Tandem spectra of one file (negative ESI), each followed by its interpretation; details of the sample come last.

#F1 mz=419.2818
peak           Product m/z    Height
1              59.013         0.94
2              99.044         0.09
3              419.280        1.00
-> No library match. Formula candidates: C26H35N4O- (78% of fragment height). Collision energy 27.5.

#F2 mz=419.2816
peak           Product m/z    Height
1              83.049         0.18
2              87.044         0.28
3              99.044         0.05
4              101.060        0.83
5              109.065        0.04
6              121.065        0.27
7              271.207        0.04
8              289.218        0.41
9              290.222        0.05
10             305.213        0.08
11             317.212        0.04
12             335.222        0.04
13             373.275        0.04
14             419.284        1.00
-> Tentative composition C25H39O5-. Collision energy 27.5.

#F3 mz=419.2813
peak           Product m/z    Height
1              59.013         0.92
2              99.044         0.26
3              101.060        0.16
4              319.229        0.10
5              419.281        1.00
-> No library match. Formula candidates: C26H35N4O- (84% of fragment height). Collision energy 27.5.

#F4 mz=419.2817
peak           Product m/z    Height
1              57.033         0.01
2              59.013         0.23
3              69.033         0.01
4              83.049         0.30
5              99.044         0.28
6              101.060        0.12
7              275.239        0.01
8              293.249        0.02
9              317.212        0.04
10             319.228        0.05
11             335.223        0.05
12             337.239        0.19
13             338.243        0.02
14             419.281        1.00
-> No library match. Formula candidates: C26H35N4O- (61% of fragment height). Collision energy 27.5.

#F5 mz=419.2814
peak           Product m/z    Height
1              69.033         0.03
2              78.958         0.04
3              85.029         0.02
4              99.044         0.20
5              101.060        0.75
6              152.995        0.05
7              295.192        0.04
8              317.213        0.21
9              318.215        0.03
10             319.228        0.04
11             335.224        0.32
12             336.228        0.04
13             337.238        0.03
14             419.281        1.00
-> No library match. Formula candidates: C26H35N4O- (53% of fragment height). Collision energy 27.5.

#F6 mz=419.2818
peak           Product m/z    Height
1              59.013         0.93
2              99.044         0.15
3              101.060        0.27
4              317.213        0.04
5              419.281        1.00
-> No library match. Formula candidates: C26H35N4O- (80% of fragment height). Collision energy 27.5.

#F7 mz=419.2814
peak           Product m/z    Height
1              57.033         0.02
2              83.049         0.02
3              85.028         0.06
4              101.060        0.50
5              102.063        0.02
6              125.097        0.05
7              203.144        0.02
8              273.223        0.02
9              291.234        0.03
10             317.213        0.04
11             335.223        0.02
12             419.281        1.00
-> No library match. Formula candidates: C26H35N4O- (74% of fragment height). Collision energy 27.5.

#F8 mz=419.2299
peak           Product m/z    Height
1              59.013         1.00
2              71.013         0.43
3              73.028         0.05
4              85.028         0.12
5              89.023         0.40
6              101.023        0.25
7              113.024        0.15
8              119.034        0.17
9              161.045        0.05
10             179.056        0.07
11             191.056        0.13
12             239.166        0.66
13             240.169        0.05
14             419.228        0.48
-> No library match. Formula candidates: C21H31N4O5- (90% of fragment height). Collision energy 27.5.

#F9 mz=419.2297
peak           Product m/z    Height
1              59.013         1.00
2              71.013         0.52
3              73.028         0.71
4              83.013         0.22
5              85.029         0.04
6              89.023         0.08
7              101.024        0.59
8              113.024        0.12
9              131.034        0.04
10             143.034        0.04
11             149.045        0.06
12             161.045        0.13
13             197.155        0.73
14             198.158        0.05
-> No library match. Formula candidates: C21H31N4O5- (91% of fragment height). Collision energy 27.5.

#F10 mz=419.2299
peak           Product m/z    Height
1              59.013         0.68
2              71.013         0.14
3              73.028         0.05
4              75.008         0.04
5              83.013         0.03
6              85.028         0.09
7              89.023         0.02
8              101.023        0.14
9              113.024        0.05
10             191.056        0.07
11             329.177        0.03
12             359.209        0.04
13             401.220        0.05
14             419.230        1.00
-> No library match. Formula candidates: C21H31N4O5- (97% of fragment height). Collision energy 27.5.

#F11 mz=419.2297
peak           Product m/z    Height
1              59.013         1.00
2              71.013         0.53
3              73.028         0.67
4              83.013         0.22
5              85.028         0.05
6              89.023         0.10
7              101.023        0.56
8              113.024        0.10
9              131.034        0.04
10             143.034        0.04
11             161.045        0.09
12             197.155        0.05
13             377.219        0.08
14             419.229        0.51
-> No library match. Formula candidates: C21H31N4O5- (98% of fragment height). Collision energy 27.5.

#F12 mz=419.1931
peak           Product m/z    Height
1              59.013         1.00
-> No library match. Formula candidates: C20H27N4O6- (76% of fragment height). Collision energy 27.5.

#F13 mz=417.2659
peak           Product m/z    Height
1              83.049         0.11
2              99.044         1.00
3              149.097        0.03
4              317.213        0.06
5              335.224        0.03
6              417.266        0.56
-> Tentative composition C25H37O5-. Collision energy 27.5.

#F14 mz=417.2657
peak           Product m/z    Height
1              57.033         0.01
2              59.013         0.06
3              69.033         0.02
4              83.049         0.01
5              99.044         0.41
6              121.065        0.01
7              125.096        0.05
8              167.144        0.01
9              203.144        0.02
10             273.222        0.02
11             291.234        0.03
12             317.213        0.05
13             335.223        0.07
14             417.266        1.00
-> Tentative composition C25H37O5-. Collision energy 27.5.

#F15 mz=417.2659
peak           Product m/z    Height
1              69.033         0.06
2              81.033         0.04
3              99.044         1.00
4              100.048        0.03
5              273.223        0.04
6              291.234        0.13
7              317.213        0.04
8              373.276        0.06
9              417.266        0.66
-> Tentative composition C25H37O5-. Collision energy 27.5.

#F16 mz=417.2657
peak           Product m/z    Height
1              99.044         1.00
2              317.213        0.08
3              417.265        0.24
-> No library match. No formula scored well. Collision energy 27.5.

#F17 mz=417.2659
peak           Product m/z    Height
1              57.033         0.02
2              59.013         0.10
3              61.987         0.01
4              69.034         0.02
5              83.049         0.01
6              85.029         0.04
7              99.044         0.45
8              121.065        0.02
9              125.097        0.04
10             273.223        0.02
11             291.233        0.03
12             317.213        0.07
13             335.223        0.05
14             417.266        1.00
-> Tentative composition C25H37O5-. Collision energy 27.5.

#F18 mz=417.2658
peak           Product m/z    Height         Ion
1              69.034         0.05
2              99.044         0.58
3              100.048        0.02
4              299.203        0.02
5              305.214        0.02
6              317.213        0.17           C20H29O3-
7              318.216        0.02
8              335.224        0.58           C20H31O4- loss of C5H6O
9              336.227        0.09
10             417.266        1.00           precursor
-> Tentative composition C25H37O5-. (p = 0.69). Collision energy 27.5.

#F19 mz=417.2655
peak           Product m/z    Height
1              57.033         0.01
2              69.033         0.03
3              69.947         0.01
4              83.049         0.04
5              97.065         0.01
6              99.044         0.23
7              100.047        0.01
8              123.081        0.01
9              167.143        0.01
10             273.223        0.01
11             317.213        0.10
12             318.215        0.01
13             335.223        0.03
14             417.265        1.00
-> Tentative composition C25H37O5-. Collision energy 27.5.

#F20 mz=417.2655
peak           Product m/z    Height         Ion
1              69.034         0.06
2              70.060         0.04
3              99.044         0.60
4              125.096        0.02
5              261.223        0.03           C18H29O-
6              317.213        0.17           C20H29O3-
7              318.215        0.02
8              335.223        0.64           C20H31O4- loss of C5H6O
9              336.226        0.09
10             417.266        1.00           precursor
-> Tentative composition C25H37O5-. (p = 0.69). Collision energy 27.5.

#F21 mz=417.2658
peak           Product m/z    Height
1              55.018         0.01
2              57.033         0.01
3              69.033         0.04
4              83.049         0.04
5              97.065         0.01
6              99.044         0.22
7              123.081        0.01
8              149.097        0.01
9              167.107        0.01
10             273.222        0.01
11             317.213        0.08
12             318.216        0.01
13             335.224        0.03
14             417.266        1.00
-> Tentative composition C25H37O5-. Collision energy 27.5.

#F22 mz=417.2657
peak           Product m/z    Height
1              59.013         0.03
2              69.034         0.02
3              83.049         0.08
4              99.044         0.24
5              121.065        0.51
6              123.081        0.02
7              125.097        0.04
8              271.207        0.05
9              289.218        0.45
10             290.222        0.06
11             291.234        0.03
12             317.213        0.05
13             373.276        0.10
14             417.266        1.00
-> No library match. No formula scored well. Precursor loses CO2 to 373.276. Collision energy 27.5.

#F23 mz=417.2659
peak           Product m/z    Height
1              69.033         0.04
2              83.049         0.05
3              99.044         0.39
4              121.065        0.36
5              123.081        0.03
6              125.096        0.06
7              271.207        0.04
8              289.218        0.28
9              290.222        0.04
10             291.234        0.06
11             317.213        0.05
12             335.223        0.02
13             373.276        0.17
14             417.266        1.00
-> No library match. No formula scored well. Precursor loses CO2 to 373.276, C6H10O4 to 271.207. Collision energy 27.5.

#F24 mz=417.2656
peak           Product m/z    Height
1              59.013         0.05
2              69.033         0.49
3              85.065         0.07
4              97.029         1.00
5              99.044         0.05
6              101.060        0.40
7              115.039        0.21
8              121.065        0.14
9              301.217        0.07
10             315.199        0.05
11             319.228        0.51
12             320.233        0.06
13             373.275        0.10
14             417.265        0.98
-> Tentative composition C25H37O5-. Collision energy 27.5.

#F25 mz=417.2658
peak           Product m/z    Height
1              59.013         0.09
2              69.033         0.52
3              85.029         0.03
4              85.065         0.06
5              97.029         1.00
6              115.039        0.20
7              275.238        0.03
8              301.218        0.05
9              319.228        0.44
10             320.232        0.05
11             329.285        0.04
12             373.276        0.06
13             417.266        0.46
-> Tentative composition C25H37O5-. Collision energy 27.5.

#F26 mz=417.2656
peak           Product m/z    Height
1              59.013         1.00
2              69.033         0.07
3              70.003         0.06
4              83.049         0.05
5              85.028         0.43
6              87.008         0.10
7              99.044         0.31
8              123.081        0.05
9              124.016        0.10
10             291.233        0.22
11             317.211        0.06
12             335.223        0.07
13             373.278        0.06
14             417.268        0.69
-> Tentative composition C25H37O5-. Collision energy 27.5.

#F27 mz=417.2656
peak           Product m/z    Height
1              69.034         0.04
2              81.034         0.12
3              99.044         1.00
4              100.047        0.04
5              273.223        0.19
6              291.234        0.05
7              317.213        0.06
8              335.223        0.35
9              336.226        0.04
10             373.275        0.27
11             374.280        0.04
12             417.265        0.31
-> Tentative composition C25H37O5-. Collision energy 27.5.

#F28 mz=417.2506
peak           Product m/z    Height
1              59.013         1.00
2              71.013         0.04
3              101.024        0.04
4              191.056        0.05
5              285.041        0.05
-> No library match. Formula candidates: C22H33N4O4- (73% of fragment height). Collision energy 27.5.

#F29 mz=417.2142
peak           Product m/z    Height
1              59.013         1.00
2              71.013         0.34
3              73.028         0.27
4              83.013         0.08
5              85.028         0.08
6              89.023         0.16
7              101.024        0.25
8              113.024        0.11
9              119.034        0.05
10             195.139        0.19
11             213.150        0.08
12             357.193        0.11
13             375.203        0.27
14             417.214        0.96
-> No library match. Formula candidates: C21H29N4O5- (94% of fragment height). Precursor loses C2H2O to 375.203, C2H4O2 to 357.193. Collision energy 27.5.

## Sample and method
Source given for the study: Solidago canadensis
MS platform: Q Exactive
Study: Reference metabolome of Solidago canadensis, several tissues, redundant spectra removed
